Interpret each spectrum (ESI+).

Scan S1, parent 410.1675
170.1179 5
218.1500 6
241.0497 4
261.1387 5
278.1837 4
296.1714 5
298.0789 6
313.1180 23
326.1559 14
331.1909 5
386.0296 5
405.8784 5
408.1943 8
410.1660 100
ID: Best ion formula, uncertain: C20H25N3NaO5+. Another ion of the same compound would help confirm this. RT 3.3 min.

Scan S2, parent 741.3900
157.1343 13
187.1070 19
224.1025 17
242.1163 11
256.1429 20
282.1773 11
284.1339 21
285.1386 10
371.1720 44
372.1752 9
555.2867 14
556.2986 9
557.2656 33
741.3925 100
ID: Ion C36H53N8O9+, likely [M+H]+ of C36H52N8O9; structure open. Confidence 0.88. RT 3.4 min.
Assigned peaks: 157.1343 C8H17N2O+ | 187.1070 C8H15N2O3+ | 224.1025 C10H14N3O3+ | 282.1773 C9H24N5O5+ | 741.3925 precursor

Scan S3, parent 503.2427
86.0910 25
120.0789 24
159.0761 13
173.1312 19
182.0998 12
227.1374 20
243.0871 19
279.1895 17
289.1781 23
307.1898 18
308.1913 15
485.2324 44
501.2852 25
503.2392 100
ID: Losses from the precursor: H2O to 485.2324. Fragments with one fitting formula: 159.0761 C6H11N2O3+. RT 3.3 min.

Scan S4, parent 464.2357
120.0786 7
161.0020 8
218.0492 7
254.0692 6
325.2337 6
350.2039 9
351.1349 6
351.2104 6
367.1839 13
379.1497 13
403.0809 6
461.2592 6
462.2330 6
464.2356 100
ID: Composition C21H35N3NaO7+; not identified further. Another ion of the same compound would help confirm this. RT 3.4 min.

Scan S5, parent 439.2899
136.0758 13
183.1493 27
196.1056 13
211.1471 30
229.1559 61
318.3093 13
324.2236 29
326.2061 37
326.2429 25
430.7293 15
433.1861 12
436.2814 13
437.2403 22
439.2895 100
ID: Best ion formula, uncertain: C22H39N4O5+. A better scan would help confirm this. RT 3.2 min.

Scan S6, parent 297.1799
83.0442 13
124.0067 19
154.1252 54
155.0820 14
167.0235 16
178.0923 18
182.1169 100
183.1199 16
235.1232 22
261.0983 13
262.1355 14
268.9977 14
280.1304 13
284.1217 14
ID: Best ion formula, uncertain: C15H25N2O4+. Some main peaks are unassigned, so the spectrum may be mixed. RT 3.1 min.

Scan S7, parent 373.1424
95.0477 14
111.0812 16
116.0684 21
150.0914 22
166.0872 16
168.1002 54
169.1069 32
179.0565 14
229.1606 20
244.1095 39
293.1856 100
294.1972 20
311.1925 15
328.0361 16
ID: Losses from the precursor: SO3 to 293.1856. Fragments with one fitting formula: 150.0914 C9H12NO+, 111.0812 C7H11O+. RT 3.2 min.

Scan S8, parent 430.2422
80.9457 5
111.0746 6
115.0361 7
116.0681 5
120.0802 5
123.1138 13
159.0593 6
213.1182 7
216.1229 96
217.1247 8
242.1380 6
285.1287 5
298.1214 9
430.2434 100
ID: Tentatively COC(=O)CCC(=O)OCCN1C(C)(C)CC(OC(=O)CCC(=O)OC)CC1(C)C (C21H35NO8, [M+H]+). Likely class: Carboxylic acids and derivatives. A better scan would help confirm this. Confidence 0.61. RT 3.1 min.
Assigned peaks: 120.0802 C8H10N+ | 216.1229 C10H18NO4+ | 242.1380 C12H20NO4+ | 430.2434 precursor
Chance of each structure for C21H35NO8 [M+H]+: COC(=O)CCC(=O)OCCN1C(C)(C)CC(OC(=O)CCC(=O)OC)CC1(C)C 0.61 | other 0.39

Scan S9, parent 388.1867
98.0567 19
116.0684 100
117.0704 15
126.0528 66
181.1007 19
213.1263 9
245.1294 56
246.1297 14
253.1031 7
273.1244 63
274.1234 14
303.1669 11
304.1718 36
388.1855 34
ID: Composition C20H26N3O5+; not identified further. A better scan would help confirm this. RT 3.3 min.

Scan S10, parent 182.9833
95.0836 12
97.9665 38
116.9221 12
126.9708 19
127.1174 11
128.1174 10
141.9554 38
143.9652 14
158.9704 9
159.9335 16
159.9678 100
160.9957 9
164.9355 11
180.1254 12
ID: Likely inorganic or metal-containing ion. Confidence 0.65. RT 3.3 min.

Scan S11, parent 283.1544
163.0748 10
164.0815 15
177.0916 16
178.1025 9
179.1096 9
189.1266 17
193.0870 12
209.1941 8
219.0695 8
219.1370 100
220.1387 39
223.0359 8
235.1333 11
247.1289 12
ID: Best ion formula, uncertain: C15H23O5+. Confidence 0.83. RT 3.3 min.
Assigned peaks: 163.0748 C10H11O2+ | 177.0916 C11H13O2+ | 189.1266 C13H17O+ (C2H6O4 lost) | 219.1370 C14H19O2+ (CH2O2 + H2O lost) | 235.1333 C14H19O3+ (CH4O2 lost)

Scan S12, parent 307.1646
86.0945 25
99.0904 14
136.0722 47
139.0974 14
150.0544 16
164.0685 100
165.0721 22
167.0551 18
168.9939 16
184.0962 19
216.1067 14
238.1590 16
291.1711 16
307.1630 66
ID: Best ion formula, uncertain: C16H23N2O4+. Some main peaks are unassigned, so the spectrum may be mixed. RT 3.1 min.

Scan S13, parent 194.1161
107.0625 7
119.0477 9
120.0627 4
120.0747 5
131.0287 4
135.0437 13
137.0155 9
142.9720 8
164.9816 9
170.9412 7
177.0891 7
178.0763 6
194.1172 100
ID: Best ion formula, uncertain: C11H16NO2+. A better scan would help confirm this. RT 3.2 min.

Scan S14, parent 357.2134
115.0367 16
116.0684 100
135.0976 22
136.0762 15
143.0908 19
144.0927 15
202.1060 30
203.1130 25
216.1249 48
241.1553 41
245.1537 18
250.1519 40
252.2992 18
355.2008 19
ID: Fragments with one fitting formula: 136.0762 C8H10NO+. RT 3.2 min.

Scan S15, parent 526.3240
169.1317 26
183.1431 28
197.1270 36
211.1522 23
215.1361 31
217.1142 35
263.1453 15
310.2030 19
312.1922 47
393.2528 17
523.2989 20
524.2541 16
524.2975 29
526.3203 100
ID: Best ion formula, uncertain: C25H44N5O7+. A better scan would help confirm this. RT 3.1 min.

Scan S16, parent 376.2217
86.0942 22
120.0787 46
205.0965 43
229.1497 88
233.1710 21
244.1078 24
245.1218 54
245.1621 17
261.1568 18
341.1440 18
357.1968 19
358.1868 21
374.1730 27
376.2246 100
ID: Best ion formula, uncertain: C20H30N3O4+. A better scan would help confirm this. RT 3.1 min.

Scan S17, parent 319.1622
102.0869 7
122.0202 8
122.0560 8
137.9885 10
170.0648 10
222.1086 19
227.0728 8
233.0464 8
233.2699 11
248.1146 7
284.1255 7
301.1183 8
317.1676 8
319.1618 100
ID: Best ion formula, uncertain: C15H24N2NaO4+. A better scan would help confirm this. RT 3.1 min.

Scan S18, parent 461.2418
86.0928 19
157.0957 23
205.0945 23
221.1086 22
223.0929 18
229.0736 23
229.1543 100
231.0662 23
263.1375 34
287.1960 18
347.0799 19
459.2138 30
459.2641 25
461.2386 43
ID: Ion C20H37N4O6S+, likely [M+H]+ of C20H36N4O6S; structure open. A better scan would help confirm this. Confidence 0.92. RT 3.1 min.
Assigned peaks: 223.0929 C7H15N2O6+ | 229.0736 C7H17O6S+ | 229.1543 C11H21N2O3+ | 263.1375 C14H19N2O3+ | 287.1960 C14H27N2O4+ | 461.2386 precursor
Chance of each structure for C20H36N4O6S [M+H]+: CCC(C)C(NC(=O)C1CCCN1C(=O)C(CCSC)NC(=O)C(N)C(C)O)C(=O)O (in silico) 0.11 | CSCCC(NC(=O)C(N)C(C)O)C(=O)N1CCCC1C(=O)NC(CC(C)C)C(=O)O (in silico) 0.05 | other 0.84

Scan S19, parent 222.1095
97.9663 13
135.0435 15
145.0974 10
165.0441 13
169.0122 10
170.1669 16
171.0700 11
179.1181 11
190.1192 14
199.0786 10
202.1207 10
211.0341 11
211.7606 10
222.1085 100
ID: Best ion formula, uncertain: C10H17NNaO3+. Another ion of the same compound would help confirm this. RT 3.1 min.

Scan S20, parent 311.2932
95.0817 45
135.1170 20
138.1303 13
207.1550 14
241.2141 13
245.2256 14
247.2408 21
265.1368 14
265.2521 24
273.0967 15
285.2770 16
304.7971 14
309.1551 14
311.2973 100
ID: Losses from the precursor: C2H6O to 265.2521. RT 3.2 min.

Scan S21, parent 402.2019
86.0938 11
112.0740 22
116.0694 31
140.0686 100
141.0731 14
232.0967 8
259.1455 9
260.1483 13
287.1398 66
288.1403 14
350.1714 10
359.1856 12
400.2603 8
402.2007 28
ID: Best ion formula, uncertain: C21H28N3O5+. A better scan would help confirm this. RT 3.4 min.

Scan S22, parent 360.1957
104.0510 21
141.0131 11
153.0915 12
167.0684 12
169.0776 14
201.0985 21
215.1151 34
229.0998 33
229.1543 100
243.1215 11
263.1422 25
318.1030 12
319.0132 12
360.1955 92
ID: Best ion formula, uncertain: C16H30N3O4S+. A better scan would help confirm this. Confidence 0.55. RT 3.1 min.
Assigned peaks: 153.0915 C9H13O2+ | 167.0684 C7H9N3O2+• | 229.0998 C10H17N2O2S+ | 229.1543 C11H21N2O3+ | 243.1215 C10H17N3O4+• | 263.1422 C11H23N2O3S+ (C5H7NO lost) | 360.1955 precursor
Chance of each structure for C16H29N3O4S [M+H]+: Met-Pro-Ile, CCC(C)C(NC(=O)C1CCCN1C(=O)C(N)CCSC)C(=O)O 0.21 | Met-Pro-Leu, CSCCC(N)C(=O)N1CCCC1C(=O)NC(CC(C)C)C(=O)O 0.05 | other 0.74

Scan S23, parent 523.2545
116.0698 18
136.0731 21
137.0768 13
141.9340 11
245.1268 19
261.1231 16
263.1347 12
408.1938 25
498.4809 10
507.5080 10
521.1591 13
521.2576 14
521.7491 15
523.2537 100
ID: Best ion formula, uncertain: C28H35N4O6+. Confidence 0.60. RT 3.3 min.
Assigned peaks: 116.0698 C5H10NO2+ | 261.1231 C14H17N2O3+ | 263.1347 C9H19N4O5+ | 523.2537 precursor

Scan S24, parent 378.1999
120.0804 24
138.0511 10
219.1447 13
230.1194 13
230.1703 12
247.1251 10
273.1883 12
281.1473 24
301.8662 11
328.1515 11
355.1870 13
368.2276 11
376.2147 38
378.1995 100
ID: Best ion formula, uncertain: C17H29N3NaO5+. Another ion of the same compound would help confirm this. RT 3.2 min.

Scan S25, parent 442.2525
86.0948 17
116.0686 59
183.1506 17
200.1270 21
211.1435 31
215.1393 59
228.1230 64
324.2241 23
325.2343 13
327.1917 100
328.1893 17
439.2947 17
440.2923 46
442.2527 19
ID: Tentatively COC(=O)CCC(=O)NC(CC(C)C)C(=O)NC(C(=O)N1CCCC1C(=O)O)C(C)C or a related isomer (C21H35N3O7, [M+H]+). Likely class: Carboxylic acids and derivatives. Confidence 0.51. RT 3.4 min.
Assigned peaks: 200.1270 C10H18NO3+ | 211.1435 C11H19N2O2+ | 215.1393 C10H19N2O3+ | 228.1230 C11H18NO4+ | 327.1917 C16H27N2O5+ | 328.1893 C20H26NO3+ | 442.2527 precursor
Chance of each structure for C21H35N3O7 [M+H]+: COC(=O)CCC(=O)NC(CC(C)C)C(=O)NC(C(=O)N1CCCC1C(=O)O)C(C)C 0.11 | CC(C)CC(NC(=O)CCCC(=O)O)C(=O)NC(C(=O)N1CCCC1C(=O)O)C(C)C (in silico) 0.03 | other 0.86

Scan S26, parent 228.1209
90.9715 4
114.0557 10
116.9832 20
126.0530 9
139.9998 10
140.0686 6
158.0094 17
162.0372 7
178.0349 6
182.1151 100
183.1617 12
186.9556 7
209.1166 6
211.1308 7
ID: Losses from the precursor: CH2O2 to 182.1151. RT 3.4 min.

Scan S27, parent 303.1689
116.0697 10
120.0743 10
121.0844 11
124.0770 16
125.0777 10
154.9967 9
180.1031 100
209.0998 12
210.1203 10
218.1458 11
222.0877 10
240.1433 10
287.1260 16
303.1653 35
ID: Best ion formula, uncertain: C17H23N2O3+. A better scan would help confirm this. RT 3.2 min.

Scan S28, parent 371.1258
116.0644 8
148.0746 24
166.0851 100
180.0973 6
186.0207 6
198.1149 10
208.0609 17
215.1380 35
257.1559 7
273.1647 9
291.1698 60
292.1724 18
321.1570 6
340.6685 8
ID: Losses from the precursor: SO3 to 291.1698. RT 3.1 min.

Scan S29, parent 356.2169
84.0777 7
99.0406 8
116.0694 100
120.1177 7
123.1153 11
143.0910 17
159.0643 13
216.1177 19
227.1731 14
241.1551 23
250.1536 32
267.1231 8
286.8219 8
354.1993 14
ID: Best ion formula, uncertain: C17H30N3O5+. A better scan would help confirm this. RT 3.2 min.

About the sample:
Organism or sample type: Mus musculus
Instrument: maXis
Antibiotics: none
Genotype: Iga knockout
Method: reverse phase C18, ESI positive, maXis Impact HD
Extract: ethanol-water (9:1)
Strain: C57Bl/6
Health: NASH, HCC, no IgA
Material: feces
Treatment: high-fat diet
Time: 11 months
Title: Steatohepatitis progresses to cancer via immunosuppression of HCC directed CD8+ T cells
